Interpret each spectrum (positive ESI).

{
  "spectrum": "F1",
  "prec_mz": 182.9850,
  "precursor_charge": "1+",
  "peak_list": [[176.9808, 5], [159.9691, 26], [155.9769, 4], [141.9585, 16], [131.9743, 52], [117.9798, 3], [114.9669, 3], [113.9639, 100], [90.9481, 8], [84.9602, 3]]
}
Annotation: Reads as inorganic or metal-containing ion. tR 117 s.

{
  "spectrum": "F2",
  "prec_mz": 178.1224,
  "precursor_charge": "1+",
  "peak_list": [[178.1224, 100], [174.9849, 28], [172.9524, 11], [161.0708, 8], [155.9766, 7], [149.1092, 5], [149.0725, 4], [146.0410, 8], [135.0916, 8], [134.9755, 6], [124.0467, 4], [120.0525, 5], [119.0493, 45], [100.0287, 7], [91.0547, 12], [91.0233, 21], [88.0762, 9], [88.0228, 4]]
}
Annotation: Composition C11H16NO+; not identified further. A better scan would help confirm this. tR 117 s.

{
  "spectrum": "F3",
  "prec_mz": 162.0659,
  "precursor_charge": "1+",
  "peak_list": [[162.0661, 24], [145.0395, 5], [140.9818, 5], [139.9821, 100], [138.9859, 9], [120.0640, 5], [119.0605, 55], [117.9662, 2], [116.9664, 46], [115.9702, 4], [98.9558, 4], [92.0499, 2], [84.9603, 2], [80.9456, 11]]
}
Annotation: Likely formula C8H7N3O ([M+H]+, ion C8H8N3O+). Some main peaks are unassigned, so the spectrum may be mixed. tR 118 s.

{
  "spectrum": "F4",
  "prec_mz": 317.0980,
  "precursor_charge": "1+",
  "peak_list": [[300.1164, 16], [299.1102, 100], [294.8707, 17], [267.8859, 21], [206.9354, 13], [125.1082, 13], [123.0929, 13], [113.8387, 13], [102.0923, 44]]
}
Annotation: Small ions: 125.1082 C7H13N2+, 123.0929 C7H11N2+. tR 118 s.

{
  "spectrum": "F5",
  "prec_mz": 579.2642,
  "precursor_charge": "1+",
  "peak_list": [[302.1294, 18], [301.1267, 100], [301.0950, 5, "C13H17O8+"], [214.0584, 25]]
}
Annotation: Tentative composition C24H44NaO14+. Another ion of the same compound would help confirm this. tR 119 s.

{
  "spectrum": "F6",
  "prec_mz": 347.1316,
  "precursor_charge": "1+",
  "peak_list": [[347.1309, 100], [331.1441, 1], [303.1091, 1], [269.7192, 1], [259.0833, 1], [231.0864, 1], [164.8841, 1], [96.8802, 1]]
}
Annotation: Tentative composition C13H24NaO9+. Another ion of the same compound would help confirm this. tR 119 s.

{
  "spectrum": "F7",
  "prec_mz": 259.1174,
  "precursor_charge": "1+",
  "peak_list": [[259.1166, 100, "C10H20NaO6+ precursor"], [242.0927, 2], [237.9090, 13], [236.9525, 2], [233.0987, 3, "C8H18NaO6+"], [217.1092, 2, "C10H17O5+"], [215.0939, 7], [214.0585, 20], [194.9448, 2], [187.0555, 2], [173.0828, 4, "C8H13O4+"], [155.0701, 34], [125.0611, 7, "C7H9O2+"], [111.0452, 7, "C6H7O2+"], [88.0401, 3], [87.0453, 6, "C4H7O2+"], [84.9609, 8], [83.0503, 3, "C5H7O+"]]
}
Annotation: Likely formula C10H20O6 ([M+Na]+, ion C10H20NaO6+). Another ion of the same compound would help confirm this. tR 119 s.

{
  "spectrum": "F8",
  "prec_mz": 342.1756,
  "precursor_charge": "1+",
  "peak_list": [[327.2074, 24], [307.1404, 17, "C13H23O8+"], [297.1566, 10, "C12H25O8+"], [193.0986, 11], [191.0926, 10, "C8H15O5+"], [175.0617, 12, "C7H11O5+"], [167.1180, 9], [163.0975, 7, "C7H15O4+"], [151.0984, 9, "C6H15O4+"], [151.0875, 12], [149.0718, 8], [133.0858, 60], [123.0932, 24], [103.0767, 34, "C5H11O2+"], [103.0394, 89, "C4H7O3+"], [99.0452, 8, "C5H7O2+"], [89.0602, 100, "C4H9O2+"], [87.0444, 48, "C4H7O2+"]]
}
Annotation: Likely formula C13H24O9 ([M+NH4]+, ion C13H28NO9+). tR 119 s.

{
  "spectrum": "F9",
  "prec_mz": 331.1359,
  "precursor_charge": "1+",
  "peak_list": [[331.1359, 100, "C13H24NaO8+ precursor"], [289.1260, 1, "C11H22NaO7+"], [149.0606, 1, "C9H9O2+"]]
}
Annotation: Likely formula C13H24O8 ([M+Na]+, ion C13H24NaO8+). Another ion of the same compound would help confirm this. tR 119 s.

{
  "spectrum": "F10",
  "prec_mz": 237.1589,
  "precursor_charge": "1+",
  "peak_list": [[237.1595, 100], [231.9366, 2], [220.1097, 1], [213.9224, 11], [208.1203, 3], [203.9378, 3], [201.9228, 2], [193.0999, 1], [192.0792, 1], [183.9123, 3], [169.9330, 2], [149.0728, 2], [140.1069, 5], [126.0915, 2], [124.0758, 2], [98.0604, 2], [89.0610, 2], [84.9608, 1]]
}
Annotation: Tentative composition C13H21N2O2+. A better scan would help confirm this. tR 120 s.

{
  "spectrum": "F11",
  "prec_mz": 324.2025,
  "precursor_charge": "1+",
  "peak_list": [[280.1484, 9], [279.1449, 45, "C12H23O7+"], [262.1227, 4], [217.1101, 2], [193.0832, 3], [192.0768, 24], [103.0393, 3], [89.0796, 5], [89.0609, 3], [88.0762, 100], [87.0454, 3]]
}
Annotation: Composition C14H30NO7+; not identified further. A better scan would help confirm this. tR 121 s.

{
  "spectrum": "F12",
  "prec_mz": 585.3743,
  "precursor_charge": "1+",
  "peak_list": [[585.3741, 85, "C30H53N2O9+ precursor"], [402.2158, 3], [385.2701, 10, "C20H37N2O5+"], [302.2003, 4], [285.1930, 2], [284.1852, 15, "C15H26NO4+"], [203.1130, 3], [202.1073, 31, "C9H16NO4+"], [184.1713, 4, "C11H22NO+"], [145.0508, 3], [128.1079, 3], [123.1168, 19, "C9H15+"], [103.0961, 6], [102.0917, 100, "C5H12NO+"], [84.0813, 11, "C5H10N+"], [81.0710, 4, "C6H9+"]]
}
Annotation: Tentative composition C30H53N2O9+. tR 121 s.
Ranked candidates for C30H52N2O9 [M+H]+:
- CC1(C)CC(OC(=O)CCC(=O)OC2CC(C)(C)N(CCOC(=O)CCC(=O)O)C(C)(C)C2)CC(C)(C)N1CCO (in silico) (0.10)
- other (0.90)

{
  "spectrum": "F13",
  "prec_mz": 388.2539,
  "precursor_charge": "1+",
  "peak_list": [[372.2297, 5], [371.2269, 27, "C16H35O9+"], [327.2009, 6, "C14H31O8+"], [283.1794, 4], [221.1414, 4], [217.1068, 8], [177.1117, 20, "C8H17O4+"], [173.0806, 14, "C8H13O4+"], [155.0701, 47], [151.0883, 6], [134.0910, 4], [133.0859, 71], [116.1075, 5], [111.0444, 6, "C6H7O2+"], [90.0635, 5], [89.0602, 100, "C4H9O2+"], [87.0452, 4], [83.0504, 4, "C5H7O+"]]
}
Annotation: [M+NH4]+ of C16H34O9; best candidate, uncertain: Octaethylene glycol, OCCOCCOCCOCCOCCOCCOCCOCCO. tR 123 s.
Ranked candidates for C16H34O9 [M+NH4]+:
- Octaethylene glycol, OCCOCCOCCOCCOCCOCCOCCOCCO (0.54)
- other (0.46)

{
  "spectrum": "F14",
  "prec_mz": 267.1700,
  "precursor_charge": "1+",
  "peak_list": [[249.1591, 3], [193.0971, 3], [168.0850, 11], [167.0814, 100, "C8H11N2O2+"], [150.0744, 4], [149.0709, 38, "C8H9N2O+"], [124.0757, 3], [123.0918, 3], [106.0654, 3], [84.0894, 2], [83.0861, 29, "C6H11+"]]
}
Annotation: Tentative composition C14H23N2O3+. tR 123 s.

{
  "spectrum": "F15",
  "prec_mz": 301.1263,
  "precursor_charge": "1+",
  "peak_list": [[301.1258, 100, "C13H18N4NaO3+ precursor"], [215.0618, 2], [214.0585, 14, "C9H9N3NaO2+"], [125.1075, 1, "C7H13N2+"], [123.0917, 2, "C7H11N2+"]]
}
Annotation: Likely formula C13H18N4O3 ([M+Na]+, ion C13H18N4NaO3+). Another ion of the same compound would help confirm this. tR 124 s.

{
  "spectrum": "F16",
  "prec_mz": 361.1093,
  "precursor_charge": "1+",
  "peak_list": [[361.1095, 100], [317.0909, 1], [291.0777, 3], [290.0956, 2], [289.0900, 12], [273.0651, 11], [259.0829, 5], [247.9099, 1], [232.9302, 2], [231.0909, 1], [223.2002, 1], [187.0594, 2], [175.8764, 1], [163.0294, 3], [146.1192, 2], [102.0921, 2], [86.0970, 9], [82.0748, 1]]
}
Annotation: Small ions: 146.1192 C7H16NO2+, 86.0970 C5H12N+. Possible markers: 86.0970 (leucine or isoleucine immonium). tR 124 s.

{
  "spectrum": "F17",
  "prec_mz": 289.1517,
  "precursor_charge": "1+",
  "peak_list": [[289.1519, 100, "C14H22N2NaO3+ precursor"], [267.8855, 1], [237.9100, 1], [190.0691, 3], [189.0634, 15, "C8H10N2NaO2+"], [166.0994, 1], [149.0725, 2, "C8H9N2O+"], [146.0773, 3], [145.0736, 40, "C7H10N2Na+"], [141.0900, 1], [91.9254, 1], [90.9780, 1], [84.9609, 1]]
}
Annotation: Tentative composition C14H22N2NaO3+. tR 125 s.

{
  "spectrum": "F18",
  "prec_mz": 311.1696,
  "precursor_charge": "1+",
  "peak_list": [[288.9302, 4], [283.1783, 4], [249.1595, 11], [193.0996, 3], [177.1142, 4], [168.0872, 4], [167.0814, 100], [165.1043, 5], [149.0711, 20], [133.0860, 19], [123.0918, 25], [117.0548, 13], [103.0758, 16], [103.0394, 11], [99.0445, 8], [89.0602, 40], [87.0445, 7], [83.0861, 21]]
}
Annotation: Tentative composition C13H27O8+. Some main peaks are unassigned, so the spectrum may be mixed. tR 126 s.

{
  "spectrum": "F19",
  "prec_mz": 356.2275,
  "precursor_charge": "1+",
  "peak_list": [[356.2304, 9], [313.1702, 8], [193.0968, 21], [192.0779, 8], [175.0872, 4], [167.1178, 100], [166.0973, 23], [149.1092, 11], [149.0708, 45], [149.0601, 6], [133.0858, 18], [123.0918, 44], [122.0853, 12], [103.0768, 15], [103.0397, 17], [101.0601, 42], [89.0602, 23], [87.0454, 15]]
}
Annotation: Tentative composition C15H34NO8+. The call may need more than this one scan. Some main peaks are unassigned, so the spectrum may be mixed. tR 126 s.

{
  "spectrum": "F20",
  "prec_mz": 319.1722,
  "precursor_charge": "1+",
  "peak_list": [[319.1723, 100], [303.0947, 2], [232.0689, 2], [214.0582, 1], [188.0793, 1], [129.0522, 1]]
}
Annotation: Composition C13H28NaO7+; not identified further. Another ion of the same compound would help confirm this. tR 126 s.

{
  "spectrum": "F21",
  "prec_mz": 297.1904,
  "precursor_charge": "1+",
  "peak_list": [[297.1907, 6, "C13H29O7+ precursor"], [261.1329, 6], [255.1336, 25], [236.1029, 16], [219.0761, 23], [193.0971, 20], [192.0766, 60], [177.1121, 6, "C8H17O4+"], [173.0808, 8], [155.0701, 6], [149.0709, 97], [147.1015, 20, "C7H15O3+"], [133.0859, 38], [123.0917, 8], [107.0705, 24, "C4H11O3+"], [104.0790, 7], [103.0757, 100, "C5H11O2+"], [89.0602, 94, "C4H9O2+"]]
}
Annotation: Likely formula C13H28O7 ([M+H]+, ion C13H29O7+). A better scan would help confirm this. tR 127 s.
Ranked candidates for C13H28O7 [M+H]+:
- hexaethylene glycol monomethyl ether, COCCOCCOCCOCCOCCOCCO (0.43)
- other (0.57)

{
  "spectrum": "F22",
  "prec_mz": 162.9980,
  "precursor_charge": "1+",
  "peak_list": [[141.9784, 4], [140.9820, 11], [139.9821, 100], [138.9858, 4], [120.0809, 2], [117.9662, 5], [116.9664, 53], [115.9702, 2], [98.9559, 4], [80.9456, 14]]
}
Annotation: Reads as inorganic or metal-containing ion. tR 128 s.

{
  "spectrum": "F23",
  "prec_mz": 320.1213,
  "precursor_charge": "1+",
  "peak_list": [[320.1213, 100, "C13H19N3NaO5+ precursor"], [304.1031, 1], [303.0947, 5, "C13H16N2NaO5+"], [302.1956, 1], [260.1122, 2], [232.0689, 3, "C9H11N3NaO3+"], [214.0586, 3, "C9H9N3NaO2+"], [203.0578, 1], [202.1071, 2], [193.1383, 5], [188.0794, 2, "C8H11N3NaO+"], [129.0523, 1, "C4H10NaO3+"], [123.1170, 2, "C9H15+"], [102.0917, 4, "C5H12NO+"], [81.0710, 1, "C6H9+"]]
}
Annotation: Likely formula C13H19N3O5 ([M+Na]+, ion C13H19N3NaO5+). tR 128 s.

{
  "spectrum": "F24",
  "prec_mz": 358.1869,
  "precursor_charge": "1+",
  "peak_list": [[358.1863, 19, "C18H24N5O3+ precursor"], [315.1834, 8, "C17H23N4O2+"], [314.1609, 24, "C16H20N5O2+"], [193.0971, 20, "C10H13N2O2+"], [192.0795, 5, "C14H10N+"], [175.0867, 8, "C10H11N2O+"], [168.1213, 12], [167.1178, 98, "C9H15N2O+"], [166.0975, 32, "C8H12N3O+"], [149.1074, 14, "C9H13N2+"], [149.0710, 51, "C8H9N2O+"], [133.0873, 4], [124.0968, 4], [123.0919, 100, "C7H11N2+"], [122.0840, 14], [106.0666, 3], [103.0767, 4, "C5H11O2+"], [89.0605, 6]]
}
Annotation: Likely formula C18H23N5O3 ([M+H]+, ion C18H24N5O3+). tR 130 s.

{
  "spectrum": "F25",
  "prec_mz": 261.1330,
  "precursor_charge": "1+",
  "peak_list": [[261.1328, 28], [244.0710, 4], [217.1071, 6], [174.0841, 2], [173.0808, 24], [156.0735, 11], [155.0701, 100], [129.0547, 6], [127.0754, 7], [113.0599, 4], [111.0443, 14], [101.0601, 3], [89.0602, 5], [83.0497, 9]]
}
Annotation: Likely magnesium adduct ion: MgC12H19N3O2+. tR 130 s.

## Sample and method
Species: Homo sapiens
Mass spectrometer: Q Exactive
Preparation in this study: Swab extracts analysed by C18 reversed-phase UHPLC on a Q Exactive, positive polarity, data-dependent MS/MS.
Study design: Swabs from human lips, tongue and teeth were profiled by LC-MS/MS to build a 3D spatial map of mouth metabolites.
Material: mouth swab
Method: C18 RP-UHPLC, Q Exactive, positive mode
Dataset: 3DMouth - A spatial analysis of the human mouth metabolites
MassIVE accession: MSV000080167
